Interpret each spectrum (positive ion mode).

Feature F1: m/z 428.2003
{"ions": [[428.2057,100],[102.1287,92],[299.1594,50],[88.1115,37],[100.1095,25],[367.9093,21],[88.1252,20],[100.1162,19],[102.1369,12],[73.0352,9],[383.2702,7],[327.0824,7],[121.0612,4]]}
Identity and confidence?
Neutral losses: C5H7NO3 to 299.1594. Small ions: 102.1287 C6H16N+, 88.1115 C5H14N+. Formula candidates: C23H30N3O3S+, score 0.13. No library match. Eluted at 1082 s.

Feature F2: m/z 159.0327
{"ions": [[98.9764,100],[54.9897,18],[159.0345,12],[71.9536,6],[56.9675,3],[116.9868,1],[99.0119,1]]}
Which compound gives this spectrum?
Likely inorganic or metal-containing ion. (p = 0.80). Eluted at 1101 s.

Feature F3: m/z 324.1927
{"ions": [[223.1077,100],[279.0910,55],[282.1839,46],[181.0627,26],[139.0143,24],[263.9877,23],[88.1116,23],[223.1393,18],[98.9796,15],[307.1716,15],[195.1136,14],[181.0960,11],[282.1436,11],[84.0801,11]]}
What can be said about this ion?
Neutral losses: C2H2O to 282.1839. Small ions: 139.0143 C5H3N2O3+, 88.1116 C5H14N+, 84.0801 C5H10N+. Formula: undetermined. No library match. Eluted at 1127 s.

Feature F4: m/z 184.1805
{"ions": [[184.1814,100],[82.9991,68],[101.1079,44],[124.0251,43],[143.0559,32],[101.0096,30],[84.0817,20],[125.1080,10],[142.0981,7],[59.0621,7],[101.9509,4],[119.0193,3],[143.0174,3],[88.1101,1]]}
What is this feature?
Tentative composition C10H22N3+. This spectrum alone may not be enough to confirm it. Eluted at 1151 s.

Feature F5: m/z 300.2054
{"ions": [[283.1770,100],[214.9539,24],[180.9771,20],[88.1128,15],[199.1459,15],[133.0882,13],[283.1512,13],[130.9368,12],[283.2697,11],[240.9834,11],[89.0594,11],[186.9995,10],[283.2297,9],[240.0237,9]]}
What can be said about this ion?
Small ions: 89.0594 C4H9O2+, 88.1128 C5H14N+. Formula: undetermined. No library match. Eluted at 1162 s.

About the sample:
Run type: pooled QC
Title: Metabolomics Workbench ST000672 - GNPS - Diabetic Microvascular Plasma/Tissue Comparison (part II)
